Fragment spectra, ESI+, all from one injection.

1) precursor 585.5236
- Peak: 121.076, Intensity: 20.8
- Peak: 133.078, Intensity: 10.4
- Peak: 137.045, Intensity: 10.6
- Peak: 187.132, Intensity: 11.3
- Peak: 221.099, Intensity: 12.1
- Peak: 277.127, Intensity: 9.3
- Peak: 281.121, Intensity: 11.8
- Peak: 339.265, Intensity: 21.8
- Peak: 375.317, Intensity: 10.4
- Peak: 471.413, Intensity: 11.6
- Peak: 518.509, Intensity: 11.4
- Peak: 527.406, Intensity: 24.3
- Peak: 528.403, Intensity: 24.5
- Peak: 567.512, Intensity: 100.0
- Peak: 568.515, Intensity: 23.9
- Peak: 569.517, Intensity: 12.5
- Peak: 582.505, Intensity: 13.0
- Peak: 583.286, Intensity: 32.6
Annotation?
Best ion formula, uncertain: C34H69N2O5+. Retention time: 10.2 min.

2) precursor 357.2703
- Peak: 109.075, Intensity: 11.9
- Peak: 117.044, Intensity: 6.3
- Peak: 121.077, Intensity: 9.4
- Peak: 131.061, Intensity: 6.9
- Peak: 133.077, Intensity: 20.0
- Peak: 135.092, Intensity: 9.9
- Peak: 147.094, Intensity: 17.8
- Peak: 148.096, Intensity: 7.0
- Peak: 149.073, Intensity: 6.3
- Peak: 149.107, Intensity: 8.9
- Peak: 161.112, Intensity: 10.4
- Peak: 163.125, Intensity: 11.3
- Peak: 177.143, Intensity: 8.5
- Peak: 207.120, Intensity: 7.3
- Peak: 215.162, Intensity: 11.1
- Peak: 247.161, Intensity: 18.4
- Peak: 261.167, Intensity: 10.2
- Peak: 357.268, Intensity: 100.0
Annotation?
Fragments with one fitting formula: 149.107 C9H13N2+, 135.092 C8H11N2+, 131.061 C8H7N2+, 117.044 C7H5N2+. No confident formula. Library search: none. Retention time: 9.9 min.

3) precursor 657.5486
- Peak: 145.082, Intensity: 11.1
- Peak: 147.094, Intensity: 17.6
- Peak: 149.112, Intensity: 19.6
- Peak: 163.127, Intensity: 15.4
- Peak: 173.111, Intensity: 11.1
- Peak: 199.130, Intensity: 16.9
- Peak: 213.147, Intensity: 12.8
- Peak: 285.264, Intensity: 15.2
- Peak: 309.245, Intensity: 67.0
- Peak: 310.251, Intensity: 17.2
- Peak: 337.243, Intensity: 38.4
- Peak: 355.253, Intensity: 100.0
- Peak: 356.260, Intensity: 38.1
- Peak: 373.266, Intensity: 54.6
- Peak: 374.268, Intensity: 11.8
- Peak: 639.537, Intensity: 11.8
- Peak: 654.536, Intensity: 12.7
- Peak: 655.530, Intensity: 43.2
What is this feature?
Precursor loses H2O to 639.537. No confident formula. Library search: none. Retention time: 10.2 min.

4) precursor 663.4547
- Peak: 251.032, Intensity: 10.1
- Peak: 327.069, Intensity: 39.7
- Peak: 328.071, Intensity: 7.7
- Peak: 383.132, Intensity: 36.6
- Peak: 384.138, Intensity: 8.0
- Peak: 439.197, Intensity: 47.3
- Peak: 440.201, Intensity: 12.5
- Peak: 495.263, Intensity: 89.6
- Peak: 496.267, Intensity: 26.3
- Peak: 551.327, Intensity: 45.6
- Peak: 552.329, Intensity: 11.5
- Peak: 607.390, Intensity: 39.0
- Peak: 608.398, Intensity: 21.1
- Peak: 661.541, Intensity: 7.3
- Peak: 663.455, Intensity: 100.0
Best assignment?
Ion formula C42H64O4P+; adduct and structure open. This scan alone may not settle the call. Retention time: 10.0 min.

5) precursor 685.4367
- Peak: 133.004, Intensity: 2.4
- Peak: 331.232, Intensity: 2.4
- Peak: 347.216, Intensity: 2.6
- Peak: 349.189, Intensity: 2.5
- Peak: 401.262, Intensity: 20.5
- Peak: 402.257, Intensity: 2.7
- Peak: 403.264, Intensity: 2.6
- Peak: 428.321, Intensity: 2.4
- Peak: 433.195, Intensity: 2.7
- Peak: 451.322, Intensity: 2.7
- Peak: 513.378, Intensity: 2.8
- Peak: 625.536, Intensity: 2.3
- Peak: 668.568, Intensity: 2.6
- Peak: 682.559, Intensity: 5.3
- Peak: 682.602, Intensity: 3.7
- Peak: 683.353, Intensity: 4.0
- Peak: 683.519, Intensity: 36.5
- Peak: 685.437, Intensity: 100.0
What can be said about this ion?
Best ion formula, uncertain: C42H63NaO4P+. This ion alone may not settle the call. Retention time: 9.9 min.

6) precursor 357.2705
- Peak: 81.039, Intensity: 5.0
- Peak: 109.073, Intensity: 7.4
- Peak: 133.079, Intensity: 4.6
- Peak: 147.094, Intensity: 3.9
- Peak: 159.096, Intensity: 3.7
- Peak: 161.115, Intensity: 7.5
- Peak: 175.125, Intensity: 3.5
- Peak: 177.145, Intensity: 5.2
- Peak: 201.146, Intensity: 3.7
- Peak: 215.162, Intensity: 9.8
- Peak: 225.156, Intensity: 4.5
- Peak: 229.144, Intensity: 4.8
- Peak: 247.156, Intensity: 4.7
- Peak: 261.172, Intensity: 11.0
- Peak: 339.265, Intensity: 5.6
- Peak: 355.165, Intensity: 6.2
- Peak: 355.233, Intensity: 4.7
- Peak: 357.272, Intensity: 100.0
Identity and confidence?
No confident formula. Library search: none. Retention time: 10.0 min.

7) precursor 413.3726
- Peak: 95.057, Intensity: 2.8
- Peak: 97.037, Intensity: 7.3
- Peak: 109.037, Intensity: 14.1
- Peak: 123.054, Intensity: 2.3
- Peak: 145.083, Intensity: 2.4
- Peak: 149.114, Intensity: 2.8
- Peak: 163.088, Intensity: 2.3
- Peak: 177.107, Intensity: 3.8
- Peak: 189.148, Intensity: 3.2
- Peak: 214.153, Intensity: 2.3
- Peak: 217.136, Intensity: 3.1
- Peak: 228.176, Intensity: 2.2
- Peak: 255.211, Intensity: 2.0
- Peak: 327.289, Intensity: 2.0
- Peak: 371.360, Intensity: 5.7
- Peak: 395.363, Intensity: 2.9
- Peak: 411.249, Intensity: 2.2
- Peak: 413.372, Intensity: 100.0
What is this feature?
Precursor loses C2H2O to 371.360. No confident formula. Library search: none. Retention time: 9.7 min.

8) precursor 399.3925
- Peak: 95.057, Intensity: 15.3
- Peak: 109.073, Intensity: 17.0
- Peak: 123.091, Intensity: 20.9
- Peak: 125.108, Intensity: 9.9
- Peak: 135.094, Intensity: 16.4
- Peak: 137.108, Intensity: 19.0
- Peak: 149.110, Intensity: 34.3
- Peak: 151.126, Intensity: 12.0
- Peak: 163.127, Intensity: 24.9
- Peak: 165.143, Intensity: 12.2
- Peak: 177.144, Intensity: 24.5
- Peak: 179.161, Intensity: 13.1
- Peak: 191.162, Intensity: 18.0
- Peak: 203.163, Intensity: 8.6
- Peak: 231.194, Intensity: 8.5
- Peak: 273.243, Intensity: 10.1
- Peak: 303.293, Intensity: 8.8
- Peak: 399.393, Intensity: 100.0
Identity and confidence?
Fragments with one fitting formula: 137.108 C8H13N2+, 123.091 C7H11N2+. No confident formula. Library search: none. Retention time: 10.2 min.

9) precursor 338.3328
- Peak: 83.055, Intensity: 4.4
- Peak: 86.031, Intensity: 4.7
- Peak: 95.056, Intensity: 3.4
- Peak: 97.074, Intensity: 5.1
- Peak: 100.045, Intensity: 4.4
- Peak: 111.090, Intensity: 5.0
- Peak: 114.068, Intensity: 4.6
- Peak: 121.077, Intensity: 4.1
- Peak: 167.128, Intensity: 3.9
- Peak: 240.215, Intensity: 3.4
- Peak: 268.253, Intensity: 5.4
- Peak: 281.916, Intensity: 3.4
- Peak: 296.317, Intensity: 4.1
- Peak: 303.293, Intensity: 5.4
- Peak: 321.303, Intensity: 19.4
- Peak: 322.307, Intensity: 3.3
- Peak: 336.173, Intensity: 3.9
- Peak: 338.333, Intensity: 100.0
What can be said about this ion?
Precursor loses H2O + NH3 to 303.293. No confident formula. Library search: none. Retention time: 10.3 min.

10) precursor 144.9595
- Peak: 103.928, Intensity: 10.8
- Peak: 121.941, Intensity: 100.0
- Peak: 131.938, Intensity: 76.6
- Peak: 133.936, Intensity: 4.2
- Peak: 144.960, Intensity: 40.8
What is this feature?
Likely inorganic or metal-containing ion. Estimated probability 0.80. Retention time: 9.7 min.

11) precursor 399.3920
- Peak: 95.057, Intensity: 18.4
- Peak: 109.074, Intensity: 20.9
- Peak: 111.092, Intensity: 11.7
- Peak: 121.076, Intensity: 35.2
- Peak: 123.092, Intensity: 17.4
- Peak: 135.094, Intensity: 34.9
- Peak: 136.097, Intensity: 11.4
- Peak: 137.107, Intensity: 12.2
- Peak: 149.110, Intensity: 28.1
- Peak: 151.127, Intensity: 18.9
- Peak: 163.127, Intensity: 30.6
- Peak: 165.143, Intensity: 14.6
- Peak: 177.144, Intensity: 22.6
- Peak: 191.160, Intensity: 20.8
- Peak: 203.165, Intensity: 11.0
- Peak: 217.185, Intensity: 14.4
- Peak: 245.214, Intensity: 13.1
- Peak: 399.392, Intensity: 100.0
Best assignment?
Fragments with one fitting formula: 137.107 C8H13N2+, 123.092 C7H11N2+, 121.076 C7H9N2+, 111.092 C6H11N2+. No confident formula. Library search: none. Retention time: 10.3 min.

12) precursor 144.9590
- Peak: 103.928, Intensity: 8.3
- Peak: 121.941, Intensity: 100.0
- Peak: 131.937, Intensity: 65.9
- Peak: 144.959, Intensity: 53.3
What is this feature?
Likely inorganic or metal-containing ion. Estimated probability 0.80. Retention time: 10.3 min.

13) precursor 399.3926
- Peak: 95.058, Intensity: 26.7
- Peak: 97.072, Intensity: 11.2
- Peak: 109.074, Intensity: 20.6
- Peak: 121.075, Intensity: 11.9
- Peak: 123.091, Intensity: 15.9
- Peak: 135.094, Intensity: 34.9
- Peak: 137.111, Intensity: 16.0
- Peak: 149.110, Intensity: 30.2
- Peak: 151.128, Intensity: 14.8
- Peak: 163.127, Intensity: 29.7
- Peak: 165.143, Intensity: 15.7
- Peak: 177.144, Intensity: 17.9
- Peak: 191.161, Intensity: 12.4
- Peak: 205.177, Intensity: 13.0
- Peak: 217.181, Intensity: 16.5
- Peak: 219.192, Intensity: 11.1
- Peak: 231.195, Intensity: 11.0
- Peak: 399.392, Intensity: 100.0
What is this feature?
Fragments with one fitting formula: 123.091 C7H11N2+. No confident formula. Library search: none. Retention time: 10.3 min.

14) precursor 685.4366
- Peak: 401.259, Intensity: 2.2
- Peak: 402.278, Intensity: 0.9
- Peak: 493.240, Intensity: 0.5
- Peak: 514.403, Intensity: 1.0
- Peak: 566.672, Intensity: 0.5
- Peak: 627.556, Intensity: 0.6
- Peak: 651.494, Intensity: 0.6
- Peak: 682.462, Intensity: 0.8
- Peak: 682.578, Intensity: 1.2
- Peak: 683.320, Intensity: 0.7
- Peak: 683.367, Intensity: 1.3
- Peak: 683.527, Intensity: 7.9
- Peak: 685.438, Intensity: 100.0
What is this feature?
Best ion formula, uncertain: C42H63NaO4P+. This ion alone may not settle the call. Retention time: 10.0 min.

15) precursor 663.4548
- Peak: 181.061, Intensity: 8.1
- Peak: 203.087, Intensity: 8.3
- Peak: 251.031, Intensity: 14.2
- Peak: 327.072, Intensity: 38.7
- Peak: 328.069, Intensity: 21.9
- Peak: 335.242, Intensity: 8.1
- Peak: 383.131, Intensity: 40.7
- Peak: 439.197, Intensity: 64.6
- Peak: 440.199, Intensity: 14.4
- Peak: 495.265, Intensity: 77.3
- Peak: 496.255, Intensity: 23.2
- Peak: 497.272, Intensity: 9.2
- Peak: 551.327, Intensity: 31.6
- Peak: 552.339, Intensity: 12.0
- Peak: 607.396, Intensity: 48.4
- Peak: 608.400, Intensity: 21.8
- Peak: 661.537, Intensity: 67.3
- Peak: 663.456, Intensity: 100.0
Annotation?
Likely formula C42H63O4P ([M+H]+, ion C42H64O4P+). Retention time: 9.9 min.

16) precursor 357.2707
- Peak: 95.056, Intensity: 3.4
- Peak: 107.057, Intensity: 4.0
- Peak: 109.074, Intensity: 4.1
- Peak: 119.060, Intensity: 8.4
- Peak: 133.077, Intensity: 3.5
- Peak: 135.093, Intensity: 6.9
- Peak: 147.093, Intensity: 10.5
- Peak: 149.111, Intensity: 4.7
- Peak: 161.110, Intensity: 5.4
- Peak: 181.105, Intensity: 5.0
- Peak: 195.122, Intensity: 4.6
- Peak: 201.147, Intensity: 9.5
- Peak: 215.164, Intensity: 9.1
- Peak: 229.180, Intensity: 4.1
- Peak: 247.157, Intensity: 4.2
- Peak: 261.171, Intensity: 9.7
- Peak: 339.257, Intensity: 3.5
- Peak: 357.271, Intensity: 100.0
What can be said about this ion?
Precursor loses H2O to 339.257. Fragments with one fitting formula: 119.060 C7H7N2+. No confident formula. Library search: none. Retention time: 9.7 min.

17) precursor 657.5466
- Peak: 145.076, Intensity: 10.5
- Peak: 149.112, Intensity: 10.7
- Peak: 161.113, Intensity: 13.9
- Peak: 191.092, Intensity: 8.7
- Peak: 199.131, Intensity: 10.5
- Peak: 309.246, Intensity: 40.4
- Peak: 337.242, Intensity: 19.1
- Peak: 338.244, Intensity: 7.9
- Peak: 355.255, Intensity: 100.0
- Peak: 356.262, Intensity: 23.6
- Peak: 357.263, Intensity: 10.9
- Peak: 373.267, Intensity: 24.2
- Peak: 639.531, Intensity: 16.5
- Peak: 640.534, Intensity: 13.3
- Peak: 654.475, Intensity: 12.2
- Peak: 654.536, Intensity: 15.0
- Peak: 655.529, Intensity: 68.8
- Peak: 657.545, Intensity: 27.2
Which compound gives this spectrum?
Precursor loses H2O to 639.531. Fragments with one fitting formula: 145.076 C9H9N2+. No confident formula. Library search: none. Retention time: 10.2 min.

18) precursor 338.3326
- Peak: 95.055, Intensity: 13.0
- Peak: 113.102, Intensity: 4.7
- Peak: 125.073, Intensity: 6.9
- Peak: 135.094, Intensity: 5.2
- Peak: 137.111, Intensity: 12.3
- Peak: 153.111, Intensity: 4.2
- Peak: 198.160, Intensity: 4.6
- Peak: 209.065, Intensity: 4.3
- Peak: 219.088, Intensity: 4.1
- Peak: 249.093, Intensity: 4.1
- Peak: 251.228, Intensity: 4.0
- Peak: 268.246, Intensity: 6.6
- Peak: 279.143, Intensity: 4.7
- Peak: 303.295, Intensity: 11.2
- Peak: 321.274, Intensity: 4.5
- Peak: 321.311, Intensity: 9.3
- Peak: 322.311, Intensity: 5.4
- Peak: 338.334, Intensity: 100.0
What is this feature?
Precursor loses H2O + NH3 to 303.295. No confident formula. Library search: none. Retention time: 10.2 min.

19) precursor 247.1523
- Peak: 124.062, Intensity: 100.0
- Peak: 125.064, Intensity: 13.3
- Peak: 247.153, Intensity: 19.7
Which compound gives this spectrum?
No confident formula. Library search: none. Retention time: 9.8 min.

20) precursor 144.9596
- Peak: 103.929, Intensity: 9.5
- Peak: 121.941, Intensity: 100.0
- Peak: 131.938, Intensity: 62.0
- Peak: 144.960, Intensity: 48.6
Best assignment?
Likely inorganic or metal-containing ion. Estimated probability 0.80. Retention time: 9.8 min.

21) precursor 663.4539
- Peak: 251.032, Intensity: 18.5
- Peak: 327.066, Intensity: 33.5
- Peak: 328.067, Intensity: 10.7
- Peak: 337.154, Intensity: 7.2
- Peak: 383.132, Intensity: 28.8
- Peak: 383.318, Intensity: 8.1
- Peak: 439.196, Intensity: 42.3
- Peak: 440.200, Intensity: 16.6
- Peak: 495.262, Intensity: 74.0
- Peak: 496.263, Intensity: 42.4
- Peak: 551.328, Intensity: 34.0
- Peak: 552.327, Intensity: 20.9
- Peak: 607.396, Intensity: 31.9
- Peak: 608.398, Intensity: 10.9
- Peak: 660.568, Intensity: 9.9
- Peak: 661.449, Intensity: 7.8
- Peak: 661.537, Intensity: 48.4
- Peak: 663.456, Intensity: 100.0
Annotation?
Ion formula C42H64O4P+; adduct and structure open. This scan alone may not settle the call. Retention time: 10.0 min.

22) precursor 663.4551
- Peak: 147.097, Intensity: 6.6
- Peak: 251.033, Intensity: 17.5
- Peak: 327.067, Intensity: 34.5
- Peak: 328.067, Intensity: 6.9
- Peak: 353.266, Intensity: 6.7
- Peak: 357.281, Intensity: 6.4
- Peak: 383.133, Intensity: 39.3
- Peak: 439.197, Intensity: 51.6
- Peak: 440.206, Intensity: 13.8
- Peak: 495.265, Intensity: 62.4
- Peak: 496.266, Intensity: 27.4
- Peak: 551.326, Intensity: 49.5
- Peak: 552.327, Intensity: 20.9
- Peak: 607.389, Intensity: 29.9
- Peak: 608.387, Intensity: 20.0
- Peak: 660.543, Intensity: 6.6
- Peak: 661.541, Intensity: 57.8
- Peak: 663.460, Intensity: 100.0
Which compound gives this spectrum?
Precursor loses C4H8 to 607.389. No confident formula. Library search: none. Retention time: 10.0 min.

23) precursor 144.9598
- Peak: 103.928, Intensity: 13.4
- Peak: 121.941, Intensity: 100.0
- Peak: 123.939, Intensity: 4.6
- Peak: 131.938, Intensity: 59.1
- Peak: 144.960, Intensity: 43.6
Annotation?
Likely inorganic or metal-containing ion. Estimated probability 0.80. Retention time: 10.3 min.

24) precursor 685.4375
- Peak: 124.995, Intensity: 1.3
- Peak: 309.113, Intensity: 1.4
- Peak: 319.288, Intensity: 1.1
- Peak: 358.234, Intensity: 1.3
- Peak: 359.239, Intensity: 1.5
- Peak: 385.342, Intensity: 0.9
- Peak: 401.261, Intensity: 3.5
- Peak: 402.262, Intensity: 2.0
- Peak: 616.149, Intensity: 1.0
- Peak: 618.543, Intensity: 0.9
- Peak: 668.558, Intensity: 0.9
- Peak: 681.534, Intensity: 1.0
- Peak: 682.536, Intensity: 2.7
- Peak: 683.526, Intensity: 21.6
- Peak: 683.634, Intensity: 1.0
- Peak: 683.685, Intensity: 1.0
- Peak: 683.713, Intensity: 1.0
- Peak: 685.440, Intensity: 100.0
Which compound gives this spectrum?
Best ion formula, uncertain: C42H63NaO4P+. This ion alone may not settle the call. Retention time: 9.9 min.

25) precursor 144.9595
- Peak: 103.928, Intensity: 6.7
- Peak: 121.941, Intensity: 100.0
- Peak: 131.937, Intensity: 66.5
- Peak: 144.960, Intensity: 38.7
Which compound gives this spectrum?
Likely inorganic or metal-containing ion. Estimated probability 0.80. Retention time: 9.8 min.

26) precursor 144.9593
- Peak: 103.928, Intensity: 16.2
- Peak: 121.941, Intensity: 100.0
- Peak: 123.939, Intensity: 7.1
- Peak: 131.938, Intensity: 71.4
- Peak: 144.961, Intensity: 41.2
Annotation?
Likely inorganic or metal-containing ion. Estimated probability 0.80. Retention time: 10.3 min.

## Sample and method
Organism: Homo sapiens
Instrument: maXis
Run details: treatment: storage in 95% ethanol; material: feces on swab
Title: 20200205 FecalKit LCMS Evaluation
MassIVE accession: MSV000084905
